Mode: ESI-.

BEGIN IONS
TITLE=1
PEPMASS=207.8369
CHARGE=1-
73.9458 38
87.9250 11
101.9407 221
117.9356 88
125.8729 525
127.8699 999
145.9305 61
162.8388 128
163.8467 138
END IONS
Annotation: Likely inorganic or metal-containing ion. Elutes at 87 s. CE 20.

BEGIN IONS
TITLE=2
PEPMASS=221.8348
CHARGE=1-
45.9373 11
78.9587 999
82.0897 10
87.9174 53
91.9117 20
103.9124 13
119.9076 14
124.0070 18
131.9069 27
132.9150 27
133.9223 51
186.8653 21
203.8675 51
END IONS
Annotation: Likely inorganic or metal-containing ion. Elutes at 88 s. CE 35.

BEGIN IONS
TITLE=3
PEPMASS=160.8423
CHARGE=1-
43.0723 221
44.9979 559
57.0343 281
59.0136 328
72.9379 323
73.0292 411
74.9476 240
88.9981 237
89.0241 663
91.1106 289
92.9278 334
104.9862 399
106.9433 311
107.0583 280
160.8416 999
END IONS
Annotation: Likely inorganic or metal-containing ion. A better scan would help confirm this. Elutes at 89 s. CE 35.

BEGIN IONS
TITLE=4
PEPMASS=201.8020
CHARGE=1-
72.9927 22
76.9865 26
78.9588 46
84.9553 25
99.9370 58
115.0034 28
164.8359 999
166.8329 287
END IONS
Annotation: Likely inorganic or metal-containing ion. Elutes at 90 s. CE 35.

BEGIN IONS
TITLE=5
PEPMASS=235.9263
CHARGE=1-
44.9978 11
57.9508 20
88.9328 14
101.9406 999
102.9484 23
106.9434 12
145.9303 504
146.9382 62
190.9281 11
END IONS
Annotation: Likely inorganic or metal-containing ion. Elutes at 90 s. CE 20.

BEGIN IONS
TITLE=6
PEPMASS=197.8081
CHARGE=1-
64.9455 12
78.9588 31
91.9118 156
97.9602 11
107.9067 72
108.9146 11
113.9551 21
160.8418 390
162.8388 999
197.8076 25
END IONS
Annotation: Likely inorganic or metal-containing ion. Elutes at 91 s. CE 35.

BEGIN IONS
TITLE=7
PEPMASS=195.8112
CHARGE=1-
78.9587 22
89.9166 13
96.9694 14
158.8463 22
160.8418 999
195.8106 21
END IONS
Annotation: Likely inorganic or metal-containing ion. Elutes at 91 s. CE 35.

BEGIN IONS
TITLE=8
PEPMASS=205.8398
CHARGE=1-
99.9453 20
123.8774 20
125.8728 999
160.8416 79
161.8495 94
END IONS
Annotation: Likely inorganic or metal-containing ion. Elutes at 92 s. CE 20.

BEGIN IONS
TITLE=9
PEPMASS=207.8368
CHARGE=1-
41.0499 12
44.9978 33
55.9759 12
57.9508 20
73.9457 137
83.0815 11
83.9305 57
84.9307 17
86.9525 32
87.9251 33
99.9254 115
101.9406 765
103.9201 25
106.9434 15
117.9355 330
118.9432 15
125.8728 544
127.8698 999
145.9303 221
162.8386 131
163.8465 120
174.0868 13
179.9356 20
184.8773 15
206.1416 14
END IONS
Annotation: Likely inorganic or metal-containing ion. Elutes at 92 s. CE 20.

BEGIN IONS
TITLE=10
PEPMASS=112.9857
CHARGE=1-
44.9978 564
68.9954 999 CF3- (loss of CO2)
112.9852 26 C2F3O2- (precursor)
END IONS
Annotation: [M-H]- of C2HF3O2, probably Trifluoroacetic acid, O=C(O)C(F)(F)F. Likely class: Carboxylic acids and derivatives. Elutes at 92 s. CE 20.
Chance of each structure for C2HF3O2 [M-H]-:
Trifluoroacetic acid, O=C(O)C(F)(F)F (0.81)
something else (0.19)

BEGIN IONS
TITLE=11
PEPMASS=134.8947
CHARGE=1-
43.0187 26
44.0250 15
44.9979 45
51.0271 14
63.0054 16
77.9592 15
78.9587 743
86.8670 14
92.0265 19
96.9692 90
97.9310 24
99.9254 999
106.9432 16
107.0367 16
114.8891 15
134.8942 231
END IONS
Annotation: Likely inorganic or metal-containing ion. Elutes at 93 s. CE 45.

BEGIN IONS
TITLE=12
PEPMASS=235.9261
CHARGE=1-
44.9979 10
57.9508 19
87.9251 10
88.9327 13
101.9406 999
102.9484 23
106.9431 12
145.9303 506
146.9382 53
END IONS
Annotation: Likely inorganic or metal-containing ion. Elutes at 95 s. CE 20.

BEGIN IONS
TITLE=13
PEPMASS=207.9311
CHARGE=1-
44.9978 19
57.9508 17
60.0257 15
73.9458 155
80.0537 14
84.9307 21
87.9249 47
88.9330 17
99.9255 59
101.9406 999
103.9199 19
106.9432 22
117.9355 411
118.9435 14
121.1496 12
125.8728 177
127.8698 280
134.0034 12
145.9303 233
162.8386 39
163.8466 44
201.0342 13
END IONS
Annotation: Likely inorganic or metal-containing ion. Elutes at 97 s. CE 20.

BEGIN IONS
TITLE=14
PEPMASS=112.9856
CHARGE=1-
44.9978 557
68.9955 999 CF3- (loss of CO2)
112.9852 31 C2F3O2- (precursor)
END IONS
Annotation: [M-H]- of C2HF3O2, probably Trifluoroacetic acid, O=C(O)C(F)(F)F. Likely class: Carboxylic acids and derivatives. Elutes at 97 s. CE 20.
Chance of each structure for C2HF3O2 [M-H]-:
Trifluoroacetic acid, O=C(O)C(F)(F)F (0.81)
something else (0.19)

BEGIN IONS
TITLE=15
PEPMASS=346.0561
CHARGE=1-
52.0530 12
73.9375 11
78.9587 999 O3P- metaphosphate
80.9630 381
84.9191 12
96.9692 304 H2O4P- dihydrogen phosphate
98.9735 173
112.9459 13
129.8992 14
134.0468 143 C5H4N5- deprotonated adenine
135.0501 40
136.0533 15
138.9797 17
150.9796 24
152.9841 26
158.8448 12
162.8949 12
182.1343 14
225.1326 14
275.2143 15
292.1870 14
END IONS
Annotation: [M-H]- of C10H14N5O7P, probably adenosine 5'-monophosphate, Nc1ncnc2c1ncn2C1OC(COP(=O)(O)O)C(O)C1O. Likely class: Purine nucleotides. Elutes at 99 s. CE 35.
Chance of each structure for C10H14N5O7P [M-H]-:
adenosine 5'-monophosphate, Nc1ncnc2c1ncn2C1OC(COP(=O)(O)O)C(O)C1O (0.82)
something else (0.18)

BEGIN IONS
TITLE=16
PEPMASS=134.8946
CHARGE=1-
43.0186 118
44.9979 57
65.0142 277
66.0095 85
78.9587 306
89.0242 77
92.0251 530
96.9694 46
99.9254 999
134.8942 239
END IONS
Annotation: Likely inorganic or metal-containing ion. A better scan would help confirm this. Elutes at 100 s. CE 45.

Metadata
Source: Homo sapiens
Instrument: Thermo Orbitrap Fusion Lumos Tribrid
Preparation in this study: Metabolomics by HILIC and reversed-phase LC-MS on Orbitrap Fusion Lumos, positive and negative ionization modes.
Sample metadata: health: leukemia, short-term responder to CD19 CAR T therapy; material: CAR-T cells; treatment: rapamycin (mTOR inhibitor); method: reversed-phase negative mode
Project: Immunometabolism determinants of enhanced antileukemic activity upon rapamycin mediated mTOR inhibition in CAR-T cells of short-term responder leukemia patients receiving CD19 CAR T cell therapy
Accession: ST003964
